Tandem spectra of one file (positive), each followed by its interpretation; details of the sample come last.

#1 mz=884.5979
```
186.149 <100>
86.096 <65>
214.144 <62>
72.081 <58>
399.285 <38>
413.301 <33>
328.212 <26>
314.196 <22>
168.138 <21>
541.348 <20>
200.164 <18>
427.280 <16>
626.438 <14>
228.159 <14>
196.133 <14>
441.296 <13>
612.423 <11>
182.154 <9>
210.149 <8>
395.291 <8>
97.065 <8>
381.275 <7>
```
Low-mass fragments fit 86.096 C5H12N+, 72.081 C4H10N+. Possible markers: 86.096 (leucine or isoleucine immonium). Retention 595 s.

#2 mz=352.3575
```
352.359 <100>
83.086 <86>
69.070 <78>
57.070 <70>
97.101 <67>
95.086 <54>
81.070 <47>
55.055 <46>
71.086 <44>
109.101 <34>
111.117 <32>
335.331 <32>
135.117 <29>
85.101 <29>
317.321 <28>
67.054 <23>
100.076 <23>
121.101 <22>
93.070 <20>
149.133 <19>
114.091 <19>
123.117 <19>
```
C23H46NO+; most likely C23H45NO as [M+H]+. No structure assigned. Class: Fatty Acyls. Estimated probability 0.93. Retention 596 s.
Fragment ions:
  352.359 = C23H46NO+ (precursor)
  335.331 = C23H43O+
  317.321 = C23H41+
  149.133 = C11H17+
  135.117 = C10H15+
  123.117 = C9H15+
  114.091 = C6H12NO+
  111.117 = C8H15+
  109.101 = C8H13+
  100.076 = C5H10NO+
  97.101 = C7H13+
  95.086 = C7H11+
  93.070 = C7H9+
  85.101 = C6H13+
  83.086 = C6H11+
  81.070 = C6H9+
  71.086 = C5H11+
  69.070 = C5H9+
  67.054 = C5H7+
  57.070 = C4H9+
  55.055 = C4H7+

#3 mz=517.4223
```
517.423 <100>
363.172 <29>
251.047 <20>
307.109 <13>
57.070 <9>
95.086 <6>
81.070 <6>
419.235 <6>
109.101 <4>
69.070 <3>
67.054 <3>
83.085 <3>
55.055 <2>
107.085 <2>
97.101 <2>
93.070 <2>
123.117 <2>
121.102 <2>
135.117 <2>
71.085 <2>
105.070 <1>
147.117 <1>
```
Low-mass fragments fit 147.117 C11H15+, 135.117 C10H15+, 123.117 C9H15+, 109.101 C8H13+, 107.085 C8H11+, 105.070 C8H9+, 97.101 C7H13+, 95.086 C7H11+, 93.070 C7H9+, 83.085 C6H11+, 81.070 C6H9+, 71.085 C5H11+, 69.070 C5H9+, 67.054 C5H7+, 57.070 C4H9+, 55.055 C4H7+. Retention 601 s.

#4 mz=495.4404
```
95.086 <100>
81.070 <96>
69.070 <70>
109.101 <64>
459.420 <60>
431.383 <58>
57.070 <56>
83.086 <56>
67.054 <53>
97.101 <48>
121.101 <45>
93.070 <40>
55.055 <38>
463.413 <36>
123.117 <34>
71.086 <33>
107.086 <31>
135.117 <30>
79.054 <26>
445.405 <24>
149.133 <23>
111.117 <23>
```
Neutral losses: CH4O to 463.413, 2 H2O to 459.420. Low-mass fragments fit 149.133 C11H17+, 135.117 C10H15+, 123.117 C9H15+, 111.117 C8H15+, 109.101 C8H13+, 107.086 C8H11+, 97.101 C7H13+, 95.086 C7H11+, 93.070 C7H9+, 83.086 C6H11+, 81.070 C6H9+, 79.054 C6H7+, 71.086 C5H11+, 69.070 C5H9+, 67.054 C5H7+, 57.070 C4H9+, 55.055 C4H7+. Retention 619 s.

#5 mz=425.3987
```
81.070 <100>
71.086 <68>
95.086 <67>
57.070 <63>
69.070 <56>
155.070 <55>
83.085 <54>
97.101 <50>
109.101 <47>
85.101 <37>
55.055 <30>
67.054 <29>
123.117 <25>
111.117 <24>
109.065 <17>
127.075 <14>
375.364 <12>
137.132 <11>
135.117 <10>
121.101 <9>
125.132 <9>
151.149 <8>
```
C27H53O3+; most likely C27H52O3 as [M+H]+. No structure assigned. Estimated probability 0.80. Retention 631 s.
Fragment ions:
  375.364 = C26H47O+
  151.149 = C11H19+
  137.132 = C10H17+
  135.117 = C10H15+
  127.075 = C7H11O2+
  125.132 = C9H17+
  123.117 = C9H15+
  111.117 = C8H15+
  109.101 = C8H13+
  109.065 = C7H9O+
  97.101 = C7H13+
  95.086 = C7H11+
  85.101 = C6H13+
  83.085 = C6H11+
  81.070 = C6H9+
  71.086 = C5H11+
  69.070 = C5H9+
  67.054 = C5H7+
  57.070 = C4H9+
  55.055 = C4H7+

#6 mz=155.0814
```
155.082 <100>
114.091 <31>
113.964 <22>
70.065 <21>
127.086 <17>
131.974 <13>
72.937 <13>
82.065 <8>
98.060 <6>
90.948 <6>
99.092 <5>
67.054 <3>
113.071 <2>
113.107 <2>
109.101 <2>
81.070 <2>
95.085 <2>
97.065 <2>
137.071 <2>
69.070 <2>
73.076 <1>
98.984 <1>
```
The ion is C7H11N2O2+. Retention 641 s.

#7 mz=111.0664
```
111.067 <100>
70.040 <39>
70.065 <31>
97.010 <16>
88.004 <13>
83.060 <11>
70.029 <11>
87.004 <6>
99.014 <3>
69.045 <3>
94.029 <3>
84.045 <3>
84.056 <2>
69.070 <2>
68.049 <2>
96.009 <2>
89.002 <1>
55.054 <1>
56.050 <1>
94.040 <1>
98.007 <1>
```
Tentative composition C4H7N4+. This spectrum alone may not be enough to confirm it. Retention 674 s.

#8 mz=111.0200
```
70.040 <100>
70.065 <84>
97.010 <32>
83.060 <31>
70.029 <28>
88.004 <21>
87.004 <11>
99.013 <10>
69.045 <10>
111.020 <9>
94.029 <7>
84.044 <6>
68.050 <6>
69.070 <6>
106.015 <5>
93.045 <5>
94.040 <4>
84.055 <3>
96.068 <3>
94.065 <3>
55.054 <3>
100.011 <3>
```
Not annotated. Retention 682 s.

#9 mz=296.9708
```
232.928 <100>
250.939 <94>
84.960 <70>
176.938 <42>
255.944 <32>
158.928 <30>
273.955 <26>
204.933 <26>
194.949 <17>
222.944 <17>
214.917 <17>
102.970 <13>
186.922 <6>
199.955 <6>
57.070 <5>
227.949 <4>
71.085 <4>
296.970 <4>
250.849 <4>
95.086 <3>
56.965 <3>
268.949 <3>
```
Reads as inorganic or metal-containing ion. Estimated probability 0.80. Retention 705 s.

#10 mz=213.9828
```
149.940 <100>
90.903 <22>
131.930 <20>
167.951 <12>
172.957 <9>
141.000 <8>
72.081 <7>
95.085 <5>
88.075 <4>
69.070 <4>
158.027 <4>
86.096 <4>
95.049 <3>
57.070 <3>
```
Reads as inorganic or metal-containing ion. Estimated probability 0.80. Retention 777 s.

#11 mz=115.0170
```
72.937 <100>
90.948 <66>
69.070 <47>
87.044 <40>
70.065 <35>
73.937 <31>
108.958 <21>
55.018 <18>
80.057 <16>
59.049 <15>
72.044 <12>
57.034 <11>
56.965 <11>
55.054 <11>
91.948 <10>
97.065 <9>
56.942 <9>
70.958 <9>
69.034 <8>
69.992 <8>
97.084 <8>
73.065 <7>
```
Not annotated. Retention 816 s.

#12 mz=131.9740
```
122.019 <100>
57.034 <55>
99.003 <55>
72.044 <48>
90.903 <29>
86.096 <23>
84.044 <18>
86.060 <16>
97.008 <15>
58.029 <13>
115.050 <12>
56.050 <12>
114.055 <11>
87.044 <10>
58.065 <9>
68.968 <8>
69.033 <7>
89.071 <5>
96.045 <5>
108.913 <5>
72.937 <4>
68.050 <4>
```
No annotation. Retention 819 s.

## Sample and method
Source given for the study: community of organisms
MS platform: Q Exactive Plus
Preparation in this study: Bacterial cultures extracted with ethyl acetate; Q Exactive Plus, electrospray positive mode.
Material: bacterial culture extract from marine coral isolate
Method: Q Exactive Plus, positive ESI
Extract: ethyl acetate
Title: 18 Bacterial Strains 03092020
MassIVE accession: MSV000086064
